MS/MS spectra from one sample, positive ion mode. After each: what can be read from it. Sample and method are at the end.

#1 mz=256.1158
pic 256.1158 intensité 999 (C10H19NNaO5+ precursor)
pic 239.1491 intensité 82
pic 239.1277 intensité 64
pic 223.0975 intensité 36
pic 221.0811 intensité 33
pic 219.1373 intensité 29
pic 194.0813 intensité 35
pic 183.0997 intensité 103 (C8H16NaO3+ loss of C2H3NO2)
pic 179.1077 intensité 28
pic 151.1121 intensité 31
pic 137.0964 intensité 30 (C9H13O+)
pic 133.0863 intensité 44 (C6H13O3+)
pic 129.0914 intensité 30 (C7H13O2+)
pic 125.8859 intensité 30
pic 117.9748 intensité 26
pic 114.0551 intensité 28 (C5H8NO2+)
pic 111.0440 intensité 23 (C6H7O2+)
pic 109.0651 intensité 41 (C7H9O+)
pic 107.0854 intensité 27 (C8H11+)
pic 101.0599 intensité 81 (C5H9O2+)
pic 100.0758 intensité 36 (C5H10NO+)
pic 97.9986 intensité 30
pic 95.0491 intensité 29 (C6H7O+)
pic 91.8923 intensité 34
pic 89.0598 intensité 102 (C4H9O2+)
pic 81.0702 intensité 46 (C6H9+)
pic 70.0654 intensité 41 (C4H8N+)
pic 69.0402 intensité 26
Assignment: Ion formula C10H19NNaO5+; adduct and structure open. This scan alone may not settle the call. tR 115 s.
Possible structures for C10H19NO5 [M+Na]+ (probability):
18% Hopantenic acid, CC(C)(CO)C(O)C(=O)NCCCC(=O)O
82% other

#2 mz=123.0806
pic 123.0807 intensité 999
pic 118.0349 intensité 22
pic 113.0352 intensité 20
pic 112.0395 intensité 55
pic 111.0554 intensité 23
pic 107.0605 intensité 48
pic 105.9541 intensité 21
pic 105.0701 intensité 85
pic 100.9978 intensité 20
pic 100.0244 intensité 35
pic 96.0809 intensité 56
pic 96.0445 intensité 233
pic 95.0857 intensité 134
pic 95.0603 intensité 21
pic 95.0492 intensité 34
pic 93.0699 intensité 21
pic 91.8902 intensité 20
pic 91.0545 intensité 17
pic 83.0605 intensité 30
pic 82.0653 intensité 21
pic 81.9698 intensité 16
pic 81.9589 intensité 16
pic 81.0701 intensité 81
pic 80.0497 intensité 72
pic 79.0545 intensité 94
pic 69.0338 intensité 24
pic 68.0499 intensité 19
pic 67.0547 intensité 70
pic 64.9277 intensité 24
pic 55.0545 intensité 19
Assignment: Ion formula C8H11O+; adduct and structure open. tR 117 s.

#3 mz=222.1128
pic 222.1127 intensité 999 (C12H16NO3+ precursor)
pic 205.1447 intensité 45
pic 205.0972 intensité 29
pic 200.9731 intensité 47
pic 187.1336 intensité 24
pic 179.1263 intensité 42
pic 178.1230 intensité 468 (C11H16NO+ loss of CO2)
pic 177.9564 intensité 29
pic 176.0708 intensité 24 (C10H10NO2+ loss of C2H6O)
pic 165.0549 intensité 76 (C9H9O3+ loss of C3H7N)
pic 164.1267 intensité 66
pic 164.0429 intensité 24
pic 163.1231 intensité 559
pic 163.0753 intensité 27 (C10H11O2+ loss of C2H5NO)
pic 163.0391 intensité 139 (C9H7O3+ loss of C3H9N)
pic 162.0551 intensité 60 (C9H8NO2+ loss of C3H8O)
pic 159.9695 intensité 36
pic 155.9749 intensité 63
pic 141.9592 intensité 70
pic 137.0603 intensité 19
pic 135.0804 intensité 24 (C9H11O+ loss of C3H5NO2)
pic 135.0443 intensité 134 (C8H7O2+ loss of C4H9NO)
pic 121.1013 intensité 26 (C9H13+)
pic 121.0652 intensité 83 (C8H9O+)
pic 120.0528 intensité 48
pic 119.0495 intensité 467 (C8H7O+)
pic 118.0416 intensité 35
pic 113.9639 intensité 53
pic 107.0856 intensité 34 (C8H11+)
pic 95.0493 intensité 21
pic 93.0700 intensité 79 (C7H9+)
pic 91.8906 intensité 23
pic 91.0543 intensité 137 (C7H7+)
pic 79.0544 intensité 25 (C6H7+)
pic 59.0734 intensité 31
pic 58.0657 intensité 438 (C3H8N+)
Assignment: Best ion formula, uncertain: C12H16NO3+. tR 118 s.

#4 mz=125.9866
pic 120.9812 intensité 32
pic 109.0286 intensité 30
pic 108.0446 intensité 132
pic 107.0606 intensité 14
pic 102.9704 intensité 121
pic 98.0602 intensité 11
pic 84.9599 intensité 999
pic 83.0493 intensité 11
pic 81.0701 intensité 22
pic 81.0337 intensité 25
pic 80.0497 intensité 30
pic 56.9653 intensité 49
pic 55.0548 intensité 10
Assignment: Likely calcium adduct ion: CaC3H4NO2+. tR 119 s.

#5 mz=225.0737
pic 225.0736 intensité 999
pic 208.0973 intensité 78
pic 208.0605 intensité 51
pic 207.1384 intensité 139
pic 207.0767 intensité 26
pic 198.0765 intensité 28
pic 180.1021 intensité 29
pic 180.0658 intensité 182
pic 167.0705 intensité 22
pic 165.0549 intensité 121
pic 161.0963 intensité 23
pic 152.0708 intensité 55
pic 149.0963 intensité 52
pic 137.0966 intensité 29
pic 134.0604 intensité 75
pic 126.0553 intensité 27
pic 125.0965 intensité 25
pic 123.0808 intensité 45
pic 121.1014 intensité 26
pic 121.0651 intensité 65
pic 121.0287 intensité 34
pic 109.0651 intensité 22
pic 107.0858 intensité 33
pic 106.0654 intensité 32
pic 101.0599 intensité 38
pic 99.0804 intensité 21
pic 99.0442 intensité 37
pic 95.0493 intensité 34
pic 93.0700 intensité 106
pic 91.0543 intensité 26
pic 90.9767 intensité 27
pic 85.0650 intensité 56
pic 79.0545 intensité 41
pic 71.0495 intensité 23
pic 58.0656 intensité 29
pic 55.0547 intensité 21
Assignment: Likely formula C9H14O5 ([M+Na]+, ion C9H14NaO5+). tR 125 s.

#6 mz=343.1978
pic 343.2025 intensité 415
pic 325.0927 intensité 53
pic 229.1554 intensité 22
pic 228.1353 intensité 46 (C10H18N3O3+)
pic 226.1190 intensité 29
pic 201.1242 intensité 34
pic 200.1403 intensité 183 (C9H18N3O2+)
pic 200.1292 intensité 174 (C10H18NO3+)
pic 199.0609 intensité 34
pic 197.2261 intensité 20
pic 183.1133 intensité 40 (C9H15N2O2+)
pic 182.0537 intensité 65
pic 181.0499 intensité 999 (C9H9O4+)
pic 163.0753 intensité 120 (C10H11O2+)
pic 155.1176 intensité 22
pic 155.0708 intensité 54 (C8H11O3+)
pic 146.0927 intensité 25
pic 143.1076 intensité 20
pic 141.1028 intensité 37
pic 140.0474 intensité 68
pic 133.0866 intensité 74 (C6H13O3+)
pic 116.0709 intensité 215 (C5H10NO2+)
pic 109.0288 intensité 48 (C6H5O2+)
pic 105.0338 intensité 72 (C7H5O+)
pic 100.0762 intensité 21
pic 97.0287 intensité 40
pic 91.8915 intensité 25
pic 91.0767 intensité 19
pic 89.0598 intensité 99 (C4H9O2+)
pic 87.0443 intensité 33
pic 86.0966 intensité 151 (C5H12N+)
pic 85.0287 intensité 33
pic 81.0339 intensité 73 (C5H5O+)
pic 71.0497 intensité 25
pic 70.0656 intensité 55 (C4H8N+)
pic 69.0339 intensité 48 (C4H5O+)
Assignment: [M+H]+ of C15H26N4O5; a weak lead is Asn-Leu-Pro, CC(C)CC(NC(=O)C(N)CC(N)=O)C(=O)N1CCCC1C(=O)O or something close to it. Class: Carboxylic acids and derivatives. This scan alone may not settle the call. tR 117 s.
Possible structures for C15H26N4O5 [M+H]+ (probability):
22% Asn-Ile-Pro, CCC(C)C(NC(=O)C(N)CC(N)=O)C(=O)N1CCCC1C(=O)O
7% Asn-Leu-Pro, CC(C)CC(NC(=O)C(N)CC(N)=O)C(=O)N1CCCC1C(=O)O
71% other

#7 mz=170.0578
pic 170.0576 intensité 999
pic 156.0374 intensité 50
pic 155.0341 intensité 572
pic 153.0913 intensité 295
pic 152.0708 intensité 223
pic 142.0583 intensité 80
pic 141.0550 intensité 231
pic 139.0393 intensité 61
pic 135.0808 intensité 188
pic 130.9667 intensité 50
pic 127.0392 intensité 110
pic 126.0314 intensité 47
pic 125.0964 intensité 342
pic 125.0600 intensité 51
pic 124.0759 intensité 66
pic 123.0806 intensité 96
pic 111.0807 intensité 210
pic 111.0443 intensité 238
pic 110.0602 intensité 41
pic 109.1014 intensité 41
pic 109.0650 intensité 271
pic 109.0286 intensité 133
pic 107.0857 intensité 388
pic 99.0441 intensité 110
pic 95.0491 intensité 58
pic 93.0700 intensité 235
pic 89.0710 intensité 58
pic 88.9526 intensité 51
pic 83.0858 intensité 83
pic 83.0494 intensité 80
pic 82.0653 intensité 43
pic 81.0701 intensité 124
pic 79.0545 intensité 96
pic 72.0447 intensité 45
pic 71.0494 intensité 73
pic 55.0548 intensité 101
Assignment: By mass alone: 141.0550 C7H9O3+, 139.0393 C7H7O3+, 127.0392 C6H7O3+, 125.0600 C7H9O2+, 111.0443 C6H7O2+, 109.0650 C7H9O+, 109.0286 C6H5O2+, 99.0441 C5H7O2+, 93.0700 C7H9+, 89.0710 C3H9N2O+, 82.0653 C5H8N+, 79.0545 C6H7+, 72.0447 C3H6NO+, 71.0494 C4H7O+, 55.0548 C4H7+. tR 125 s.

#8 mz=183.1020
pic 183.1021 intensité 592 (C10H15O3+ precursor)
pic 166.0947 intensité 71
pic 165.0913 intensité 671 (C10H13O2+ loss of H2O)
pic 159.9694 intensité 140
pic 155.1069 intensité 292 (C9H15O2+ loss of CO)
pic 147.0808 intensité 186 (C10H11O+ loss of 2 H2O)
pic 141.9590 intensité 232
pic 141.0914 intensité 127 (C8H13O2+ loss of C2H2O)
pic 138.0998 intensité 38
pic 137.0965 intensité 507 (C9H13O+ loss of CH2O2)
pic 131.9746 intensité 209
pic 127.0757 intensité 187 (C7H11O2+ loss of C3H4O)
pic 126.0633 intensité 62
pic 125.0601 intensité 771 (C7H9O2+ loss of C3H6O)
pic 124.0842 intensité 40
pic 123.0807 intensité 497 (C8H11O+ loss of C2H4O2)
pic 119.0858 intensité 155 (C9H11+ loss of CH2O2 + H2O)
pic 113.9640 intensité 949
pic 113.0600 intensité 36
pic 109.1014 intensité 122 (C8H13+ loss of C2H2O3)
pic 109.0650 intensité 41 (C7H9O+ loss of C3H6O2)
pic 101.0599 intensité 56 (C5H9O2+ loss of C5H6O)
pic 100.0475 intensité 52
pic 99.0442 intensité 999 (C5H7O2+ loss of C5H8O)
pic 97.9689 intensité 36
pic 97.0650 intensité 377 (C6H9O+ loss of C4H6O2)
pic 95.0856 intensité 306 (C7H11+ loss of C3H4O3)
pic 95.0492 intensité 45 (C6H7O+ loss of C4H8O2)
pic 93.0700 intensité 316 (C7H9+ loss of C3H6O3)
pic 90.9478 intensité 49
pic 85.0650 intensité 48 (C5H9O+ loss of C5H6O2)
pic 83.0494 intensité 41 (C5H7O+)
pic 81.0701 intensité 145 (C6H9+)
pic 72.9375 intensité 124
pic 71.0495 intensité 143 (C4H7O+)
pic 56.9427 intensité 37
Assignment: Likely formula C10H14O3 ([M+H]+, ion C10H15O3+). tR 115 s.

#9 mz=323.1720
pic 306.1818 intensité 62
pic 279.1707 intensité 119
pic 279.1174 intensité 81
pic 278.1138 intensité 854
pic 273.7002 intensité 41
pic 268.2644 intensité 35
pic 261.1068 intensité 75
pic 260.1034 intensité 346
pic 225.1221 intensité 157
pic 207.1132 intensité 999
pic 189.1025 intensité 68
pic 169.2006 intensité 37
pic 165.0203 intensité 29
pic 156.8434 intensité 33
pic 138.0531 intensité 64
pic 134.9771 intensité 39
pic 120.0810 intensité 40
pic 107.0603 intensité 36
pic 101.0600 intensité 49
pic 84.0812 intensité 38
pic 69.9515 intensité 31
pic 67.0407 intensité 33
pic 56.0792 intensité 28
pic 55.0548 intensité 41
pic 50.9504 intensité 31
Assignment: Formula candidates: C15H23N4O4+ 0.25. Neutral losses: C2H7N to 278.1138. tR 114 s.

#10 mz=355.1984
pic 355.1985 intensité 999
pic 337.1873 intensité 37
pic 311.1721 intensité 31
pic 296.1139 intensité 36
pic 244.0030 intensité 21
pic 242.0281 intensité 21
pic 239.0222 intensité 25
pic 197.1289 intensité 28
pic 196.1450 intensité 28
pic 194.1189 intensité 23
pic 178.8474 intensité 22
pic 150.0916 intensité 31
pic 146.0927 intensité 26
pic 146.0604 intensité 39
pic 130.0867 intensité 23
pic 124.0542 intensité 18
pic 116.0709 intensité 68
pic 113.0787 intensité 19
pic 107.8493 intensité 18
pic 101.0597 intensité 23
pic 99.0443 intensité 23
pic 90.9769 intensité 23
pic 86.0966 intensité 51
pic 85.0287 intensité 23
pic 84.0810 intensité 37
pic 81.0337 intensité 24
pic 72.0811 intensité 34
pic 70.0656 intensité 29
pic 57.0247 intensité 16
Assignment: Formula candidates: C16H27N4O5+ 0.88. If right, neutral C16H26N4O5, [M+H]+. Assuming C16H27N4O5+: fragment formulas: 337.1873 C16H25N4O4+, 311.1721 C14H23N4O4+, 197.1289 C10H17N2O2+, 196.1450 C10H18N3O+, 194.1189 C11H16NO2+, 150.0916 C9H12NO+, 146.0927 C5H12N3O2+, 146.0604 C9H8NO+, 130.0867 C6H12NO2+, 116.0709 C5H10NO2+, 101.0597 C5H9O2+, 99.0443 C5H7O2+, 86.0966 C5H12N+, 85.0287 C4H5O2+, 84.0810 C5H10N+, 81.0337 C5H5O+, 72.0811 C4H10N+, 70.0656 C4H8N+. Neutral losses: H2O to 337.1873. tR 123 s.

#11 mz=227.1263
pic 227.1256 intensité 999 (C10H20NaO4+ precursor)
pic 210.1128 intensité 37
pic 209.1539 intensité 26
pic 208.0972 intensité 21
pic 191.1070 intensité 22
pic 181.1224 intensité 23
pic 167.1070 intensité 30 (C10H15O2+ loss of H5NaO2)
pic 167.0705 intensité 36
pic 165.0911 intensité 32
pic 163.1120 intensité 26
pic 155.0703 intensité 32
pic 153.0913 intensité 24 (C9H13O2+ loss of CH7NaO2)
pic 151.1120 intensité 50 (C10H15O+ loss of H5NaO3)
pic 151.0757 intensité 41
pic 149.0964 intensité 51 (C10H13O+ loss of H7NaO3)
pic 149.0601 intensité 28
pic 133.1015 intensité 22 (C10H13+ loss of H7NaO4)
pic 131.0860 intensité 23 (C10H11+ loss of H9NaO4)
pic 127.1122 intensité 22 (C8H15O+)
pic 125.0964 intensité 142 (C8H13O+)
pic 125.0600 intensité 96 (C7H9O2+)
pic 123.0807 intensité 91 (C8H11O+)
pic 121.1015 intensité 23 (C9H13+)
pic 121.0649 intensité 22 (C8H9O+)
pic 109.1014 intensité 53 (C8H13+)
pic 109.0651 intensité 50 (C7H9O+)
pic 107.0857 intensité 34 (C8H11+)
pic 101.0596 intensité 22 (C5H9O2+)
pic 99.0442 intensité 48 (C5H7O2+)
pic 97.0651 intensité 29 (C6H9O+)
pic 95.0856 intensité 29 (C7H11+)
pic 95.0492 intensité 29 (C6H7O+)
pic 90.9767 intensité 89
pic 83.0493 intensité 24 (C5H7O+)
pic 81.0701 intensité 37 (C6H9+)
pic 71.0495 intensité 34 (C4H7O+)
Assignment: Best ion formula, uncertain: C10H20NaO4+. The call may need more than this one scan. tR 119 s.

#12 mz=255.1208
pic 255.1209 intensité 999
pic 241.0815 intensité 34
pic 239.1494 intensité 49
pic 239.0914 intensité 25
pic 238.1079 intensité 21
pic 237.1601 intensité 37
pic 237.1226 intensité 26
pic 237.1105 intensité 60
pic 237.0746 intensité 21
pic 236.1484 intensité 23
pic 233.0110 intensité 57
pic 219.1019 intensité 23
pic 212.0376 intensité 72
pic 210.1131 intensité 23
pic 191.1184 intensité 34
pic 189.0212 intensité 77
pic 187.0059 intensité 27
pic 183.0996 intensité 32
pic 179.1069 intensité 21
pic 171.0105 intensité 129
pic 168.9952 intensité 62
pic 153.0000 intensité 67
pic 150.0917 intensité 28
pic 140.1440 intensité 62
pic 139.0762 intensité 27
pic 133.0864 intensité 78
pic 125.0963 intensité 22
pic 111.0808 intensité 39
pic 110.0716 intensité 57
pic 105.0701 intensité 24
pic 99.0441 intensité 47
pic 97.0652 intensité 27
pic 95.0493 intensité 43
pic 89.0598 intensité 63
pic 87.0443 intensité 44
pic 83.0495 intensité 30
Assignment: Best ion formula, uncertain: C11H20NaO5+. The call may need more than this one scan. tR 122 s.

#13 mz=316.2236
pic 281.1324 intensité 54
pic 217.1551 intensité 76 (C10H21N2O3+ loss of C5H9NO)
pic 210.1357 intensité 139 (C11H18N2O2+•)
pic 203.0670 intensité 37
pic 201.1243 intensité 35
pic 199.1812 intensité 65 (C11H23N2O+)
pic 199.1446 intensité 316 (C10H19N2O2+)
pic 192.1247 intensité 43
pic 186.0396 intensité 51
pic 175.0969 intensité 171 (C8H15O4+)
pic 173.1288 intensité 439 (C8H17N2O2+)
pic 172.1531 intensité 66
pic 171.1494 intensité 757 (C9H19N2O+)
pic 165.0549 intensité 43 (C9H9O3+)
pic 162.1683 intensité 36
pic 156.0660 intensité 36
pic 150.0779 intensité 145
pic 150.0639 intensité 43
pic 149.0602 intensité 52 (C9H9O2+)
pic 136.0763 intensité 80 (C8H10NO+)
pic 130.0503 intensité 72 (C5H8NO3+)
pic 116.0709 intensité 787 (C5H10NO2+)
pic 111.0442 intensité 35
pic 107.0493 intensité 128 (C7H7O+)
pic 105.0702 intensité 177 (C8H9+)
pic 99.0443 intensité 36
pic 97.0651 intensité 41 (C6H9O+)
pic 95.0491 intensité 35
pic 91.8900 intensité 36
pic 87.0442 intensité 807 (C4H7O2+)
pic 86.0966 intensité 220 (C5H12N+)
pic 73.0845 intensité 68
pic 72.0812 intensité 999 (C4H10N+)
pic 70.0655 intensité 92 (C4H8N+)
pic 69.0339 intensité 40
pic 55.0548 intensité 49 (C4H7+)
Assignment: [M+H]+ of C15H29N3O4; a weak lead is CC(C)C(N)C(=O)NC(C(=O)NC(C(=O)O)C(C)C)C(C)C or something close to it. Class: Polypeptides. tR 118 s.
Possible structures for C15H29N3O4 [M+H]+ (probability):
64% CC(C)C(N)C(=O)NC(C(=O)NC(C(=O)O)C(C)C)C(C)C
36% other

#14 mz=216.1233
pic 216.1226 intensité 57 (C10H18NO4+ precursor)
pic 199.0969 intensité 53 (C10H15O4+ loss of NH3)
pic 198.1133 intensité 47 (C10H16NO3+ loss of H2O)
pic 183.1020 intensité 477
pic 181.1230 intensité 40
pic 181.0866 intensité 66 (C10H13O3+ loss of H2O + NH3)
pic 171.1216 intensité 43
pic 171.0921 intensité 37
pic 170.1178 intensité 350 (C9H16NO2+ loss of CH2O2)
pic 165.0913 intensité 121
pic 161.0808 intensité 71 (C7H13O4+ loss of C3H5N)
pic 155.1072 intensité 70 (C9H15O2+ loss of CH3NO2)
pic 153.0913 intensité 57 (C9H13O2+ loss of CH5NO2)
pic 145.0847 intensité 46
pic 144.0811 intensité 999 (C10H10N+ loss of H8O4)
pic 143.1073 intensité 44 (C8H15O2+ loss of C2H3NO2)
pic 143.0706 intensité 272 (C7H11O3+ loss of C3H7NO)
pic 141.0914 intensité 65 (C8H13O2+ loss of C2H5NO2)
pic 141.0550 intensité 224 (C7H9O3+ loss of C3H9NO)
pic 139.0757 intensité 58 (C8H11O2+ loss of C2H7NO2)
pic 137.0967 intensité 39
pic 127.0760 intensité 40
pic 126.0916 intensité 235 (C7H12NO+ loss of C3H6O3)
pic 125.0966 intensité 61 (C8H13O+ loss of C2H5NO3)
pic 125.0600 intensité 84 (C7H9O2+ loss of C3H9NO2)
pic 123.0806 intensité 78 (C8H11O+ loss of C2H7NO3)
pic 111.0807 intensité 64 (C7H11O+)
pic 101.0601 intensité 36
pic 100.0758 intensité 144 (C5H10NO+)
pic 99.0442 intensité 130 (C5H7O2+)
pic 97.0650 intensité 106 (C6H9O+)
pic 95.0492 intensité 97 (C6H7O+)
pic 93.0702 intensité 47 (C7H9+)
pic 79.0547 intensité 36
pic 71.0496 intensité 37
pic 69.0703 intensité 106 (C5H9+)
Assignment: Ion formula C10H18NO4+; adduct and structure open. This scan alone may not settle the call. tR 120 s.

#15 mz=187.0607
pic 187.0608 intensité 60 (C8H11O5+ precursor)
pic 171.1019 intensité 33
pic 169.1056 intensité 26
pic 169.0861 intensité 32
pic 169.0498 intensité 38
pic 168.1022 intensité 174
pic 163.9401 intensité 27
pic 156.0375 intensité 70
pic 155.0342 intensité 999 (C7H7O4+ loss of CH4O)
pic 153.0913 intensité 69
pic 151.0757 intensité 35
pic 141.0915 intensité 30
pic 141.0550 intensité 179 (C7H9O3+ loss of CH2O2)
pic 140.1075 intensité 76
pic 140.0792 intensité 32
pic 135.0808 intensité 24
pic 128.0428 intensité 33
pic 127.0757 intensité 24
pic 127.0394 intensité 473 (C6H7O3+ loss of C2H4O2)
pic 125.0964 intensité 30
pic 124.0761 intensité 44
pic 123.0807 intensité 73
pic 113.0235 intensité 33
pic 111.0807 intensité 36
pic 111.0444 intensité 23
pic 109.0651 intensité 68 (C7H9O+ loss of CH2O4)
pic 109.0287 intensité 67 (C6H5O2+ loss of C2H6O3)
pic 107.0860 intensité 29
pic 101.0599 intensité 30
pic 100.0759 intensité 449
pic 99.0806 intensité 31
pic 95.0857 intensité 33
pic 81.0701 intensité 125 (C6H9+)
pic 79.0545 intensité 24
pic 71.0495 intensité 33
pic 69.0703 intensité 21
Assignment: Likely formula C8H10O5 ([M+H]+, ion C8H11O5+). tR 124 s.
Possible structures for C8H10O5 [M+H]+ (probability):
33% methyl 2-(3-methoxy-5-oxo-2H-furan-2-yl)acetate, COC(=O)CC1OC(=O)C=C1OC
4% methyl 2-(4-hydroxy-3-methyl-5-oxo-2H-furan-2-yl)acetate, COC(=O)CC1OC(=O)C(O)=C1C
3% methyl 3-(2,5-dioxooxolan-3-yl)propanoate, COC(=O)CCC1CC(=O)OC1=O
60% other

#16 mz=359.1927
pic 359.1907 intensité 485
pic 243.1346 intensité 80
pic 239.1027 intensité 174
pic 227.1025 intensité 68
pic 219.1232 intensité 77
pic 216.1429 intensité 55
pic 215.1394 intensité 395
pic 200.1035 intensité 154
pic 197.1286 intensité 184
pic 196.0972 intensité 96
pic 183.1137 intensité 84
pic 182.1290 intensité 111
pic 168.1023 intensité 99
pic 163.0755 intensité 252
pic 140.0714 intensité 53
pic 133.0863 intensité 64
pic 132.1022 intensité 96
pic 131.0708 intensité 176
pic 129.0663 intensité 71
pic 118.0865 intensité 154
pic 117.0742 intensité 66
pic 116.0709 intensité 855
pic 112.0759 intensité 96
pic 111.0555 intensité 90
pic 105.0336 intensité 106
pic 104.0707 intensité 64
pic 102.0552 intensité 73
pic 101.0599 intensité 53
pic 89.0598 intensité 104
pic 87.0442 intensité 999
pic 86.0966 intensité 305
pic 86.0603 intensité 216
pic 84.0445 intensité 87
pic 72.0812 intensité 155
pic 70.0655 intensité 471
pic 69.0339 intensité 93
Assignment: Formula candidates: C15H27N4O6+ 0.43. By mass alone: 140.0714 C7H10NO2+, 133.0863 C6H13O3+, 132.1022 C6H14NO2+, 131.0708 C6H11O3+, 129.0663 C5H9N2O2+, 118.0865 C5H12NO2+, 116.0709 C5H10NO2+, 112.0759 C6H10NO+, 111.0555 C5H7N2O+, 104.0707 C4H10NO2+, 102.0552 C4H8NO2+, 101.0599 C5H9O2+, 89.0598 C4H9O2+, 87.0442 C4H7O2+, 86.0966 C5H12N+, 86.0603 C4H8NO+, 84.0445 C4H6NO+, 72.0812 C4H10N+, 70.0655 C4H8N+, 69.0339 C4H5O+. Commonly read as 86.0966 (leucine or isoleucine immonium), 70.0655 (proline immonium), though other structures fit. tR 124 s.

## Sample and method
Sample origin: Homo sapiens
Acquired on: Q Exactive
Study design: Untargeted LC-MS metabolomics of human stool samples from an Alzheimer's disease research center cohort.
Sample: material: stool
Study: U19 Stanford ADRC Samples
Repository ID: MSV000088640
